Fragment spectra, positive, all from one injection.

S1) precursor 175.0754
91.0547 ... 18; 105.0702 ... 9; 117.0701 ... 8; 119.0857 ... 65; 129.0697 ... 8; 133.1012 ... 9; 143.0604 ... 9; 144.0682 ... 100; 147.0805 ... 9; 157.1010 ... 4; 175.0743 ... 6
Ion formula C11H11O2+; adduct and structure open. Much of the strong signal is not assigned to this ion. tR 613 s.

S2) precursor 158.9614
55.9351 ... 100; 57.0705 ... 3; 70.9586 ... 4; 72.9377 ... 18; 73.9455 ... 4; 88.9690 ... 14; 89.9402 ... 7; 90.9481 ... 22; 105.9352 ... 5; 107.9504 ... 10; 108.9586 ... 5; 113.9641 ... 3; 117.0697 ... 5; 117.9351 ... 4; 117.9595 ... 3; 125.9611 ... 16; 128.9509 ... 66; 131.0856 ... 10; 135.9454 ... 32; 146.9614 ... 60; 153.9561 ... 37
Reads as inorganic or metal-containing ion. Confidence 0.80. tR 611 s.

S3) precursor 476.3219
84.0449 ... 42; 96.0446 ... 6; 126.0552 ... 100; 138.0550 ... 94; 144.0656 ... 13; 168.0648 ... 35 (C8H10NO3+); 174.9408 ... 6; 186.0751 ... 7; 204.0866 ... 30 (C8H14NO5+); 221.7451 ... 6; 303.9134 ... 7
Ion formula C24H46NO8+; adduct and structure open. A better scan would help confirm this. Confidence 0.91. tR 603 s.

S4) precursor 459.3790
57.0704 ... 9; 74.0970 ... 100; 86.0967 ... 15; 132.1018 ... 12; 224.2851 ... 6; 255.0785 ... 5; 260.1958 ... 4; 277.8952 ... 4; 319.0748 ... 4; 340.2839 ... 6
Candidate ion formulas, none certain: C25H51N2O5+, score 0.79. Assuming C25H51N2O5+: fragments: 132.1018 C6H14NO2+, 86.0967 C5H12N+, 74.0970 C4H12N+, 57.0704 C4H9+. tR 640 s.

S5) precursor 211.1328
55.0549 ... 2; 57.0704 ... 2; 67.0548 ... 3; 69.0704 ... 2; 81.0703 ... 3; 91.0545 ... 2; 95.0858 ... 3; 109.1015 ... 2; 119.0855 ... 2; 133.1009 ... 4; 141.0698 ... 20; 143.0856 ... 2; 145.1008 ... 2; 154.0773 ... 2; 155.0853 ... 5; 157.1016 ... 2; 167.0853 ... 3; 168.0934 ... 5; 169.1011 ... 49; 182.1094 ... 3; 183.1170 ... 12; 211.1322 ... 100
Ion formula probably C12H19O3+. tR 640 s.

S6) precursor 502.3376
74.0435 ... 5; 74.0968 ... 7 (C4H12N+); 79.8974 ... 5; 84.0449 ... 37 (C4H6NO+); 126.0551 ... 100 (C6H8NO2+); 138.0551 ... 30 (C7H8NO2+); 144.0658 ... 6 (C6H10NO3+); 168.0657 ... 8 (C8H10NO3+); 204.0867 ... 33 (C8H14NO5+); 218.0065 ... 25 (C7H6O8+•); 220.0904 ... 5; 264.0009 ... 5; 303.3212 ... 9
Ion formula probably C26H48NO8+. Confidence 0.70. tR 602 s.

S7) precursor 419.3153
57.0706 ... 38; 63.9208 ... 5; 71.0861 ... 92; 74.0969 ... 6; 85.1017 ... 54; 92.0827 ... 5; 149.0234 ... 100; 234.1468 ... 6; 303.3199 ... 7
Candidate ion formulas, none certain: C26H43O4+, score 0.85. The first would be C26H42O4 as [M+H]+. Assuming C26H43O4+: fragments: 149.0234 C8H5O3+, 85.1017 C6H13+, 71.0861 C5H11+, 57.0706 C4H9+. tR 636 s.

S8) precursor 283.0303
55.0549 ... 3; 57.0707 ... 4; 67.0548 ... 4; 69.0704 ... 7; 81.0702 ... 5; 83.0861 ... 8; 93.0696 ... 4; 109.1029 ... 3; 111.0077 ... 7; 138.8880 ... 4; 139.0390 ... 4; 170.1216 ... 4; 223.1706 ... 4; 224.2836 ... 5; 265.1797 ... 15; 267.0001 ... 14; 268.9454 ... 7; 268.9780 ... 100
Small ions: 81.0702 C6H9+, 69.0704 C5H9+. tR 591 s.

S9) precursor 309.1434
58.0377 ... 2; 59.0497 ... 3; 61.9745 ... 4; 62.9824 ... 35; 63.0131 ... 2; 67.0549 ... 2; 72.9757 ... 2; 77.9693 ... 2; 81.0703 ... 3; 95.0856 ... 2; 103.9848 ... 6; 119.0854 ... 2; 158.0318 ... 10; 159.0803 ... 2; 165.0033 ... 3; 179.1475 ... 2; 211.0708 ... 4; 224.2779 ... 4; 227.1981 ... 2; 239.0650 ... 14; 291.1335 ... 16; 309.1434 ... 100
Precursor loses H2O to 291.1335. Small ions: 159.0803 C11H11O+, 119.0854 C9H11+, 95.0856 C7H11+, 81.0703 C6H9+, 59.0497 C3H7O+. tR 635 s.

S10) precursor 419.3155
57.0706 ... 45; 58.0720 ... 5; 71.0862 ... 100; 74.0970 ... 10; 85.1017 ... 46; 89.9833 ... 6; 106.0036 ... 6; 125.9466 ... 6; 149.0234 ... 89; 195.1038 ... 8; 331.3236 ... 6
Small ions: 85.1017 C6H13+, 74.0970 C4H12N+. tR 607 s.

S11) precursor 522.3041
67.0547 ... 3; 216.9469 ... 15; 216.9724 ... 5; 224.0521 ... 5; 226.0688 ... 15 (C8H13NNaO5+); 244.0790 ... 100 (C8H15NNaO6+); 303.3284 ... 5; 320.0917 ... 3; 474.3166 ... 3; 522.3042 ... 7 (precursor)
Ion formula probably C26H45NNaO8+. Confidence 0.67. tR 596 s.

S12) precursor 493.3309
67.0549 ... 70 (C5H7+); 79.0548 ... 50 (C6H7+); 81.0703 ... 57 (C6H9+); 91.0546 ... 34 (C7H7+); 93.0703 ... 71 (C7H9+); 95.0859 ... 52 (C7H11+); 105.0703 ... 51 (C8H9+); 107.0859 ... 52 (C8H11+); 109.1013 ... 40 (C8H13+); 119.0857 ... 48 (C9H11+); 121.1013 ... 40 (C9H13+); 133.1011 ... 41 (C10H13+); 143.0853 ... 38 (C11H11+); 145.1013 ... 36 (C11H13+); 157.1010 ... 45 (C12H13+); 159.1170 ... 37 (C12H15+); 169.1014 ... 37 (C13H13+); 171.1169 ... 34 (C13H15+); 183.1166 ... 38 (C14H15+); 197.1325 ... 34 (C15H17+); 209.1324 ... 36 (C16H17+); 493.3308 ... 100 (precursor)
Ion formula probably C32H45O4+. Confidence 0.80. tR 636 s.

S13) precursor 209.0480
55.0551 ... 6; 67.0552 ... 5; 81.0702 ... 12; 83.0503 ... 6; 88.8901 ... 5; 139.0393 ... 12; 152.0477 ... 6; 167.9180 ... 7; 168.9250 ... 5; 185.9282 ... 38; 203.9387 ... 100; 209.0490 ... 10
Reads as inorganic or metal-containing ion. Confidence 0.80. tR 628 s.

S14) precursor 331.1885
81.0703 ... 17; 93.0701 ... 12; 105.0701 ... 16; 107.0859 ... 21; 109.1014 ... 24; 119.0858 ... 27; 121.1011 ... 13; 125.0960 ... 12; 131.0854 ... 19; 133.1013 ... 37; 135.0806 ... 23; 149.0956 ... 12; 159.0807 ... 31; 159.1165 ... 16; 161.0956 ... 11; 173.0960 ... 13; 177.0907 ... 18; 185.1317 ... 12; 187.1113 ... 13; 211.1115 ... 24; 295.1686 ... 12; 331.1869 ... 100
Precursor loses 2 H2O to 295.1686, C6H10O4 to 185.1317. Small ions: 173.0960 C12H13O+, 135.0806 C9H11O+, 133.1013 C10H13+, 131.0854 C10H11+, 125.0960 C8H13O+, 121.1011 C9H13+, 119.0858 C9H11+, 109.1014 C8H13+, 107.0859 C8H11+, 105.0701 C8H9+, 93.0701 C7H9+, 81.0703 C6H9+. tR 624 s.

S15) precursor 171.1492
55.0549 ... 11 (C4H7+); 72.0450 ... 84 (C3H6NO+); 83.0861 ... 27 (C6H11+); 89.0714 ... 100 (C3H9N2O+); 143.0857 ... 3; 148.9772 ... 6; 156.0936 ... 4; 171.1493 ... 87 (precursor)
Ion C9H19N2O+, likely [M+H]+ of C9H18N2O; structure open. Confidence 0.90. tR 624 s.
Chance of each structure for C9H18N2O [M+H]+: 3-Cyclohexyl-1,1-dimethylurea, CN(C)C(=O)NC1CCCCC1, p=0.28; something else, p=0.72

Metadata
Source: Calothrix sp. PCC 6303
Acquired on: Q Exactive HF
Run details: setting: shaking flask culture; material: culture supernatant; extract: solid phase extraction
Dataset: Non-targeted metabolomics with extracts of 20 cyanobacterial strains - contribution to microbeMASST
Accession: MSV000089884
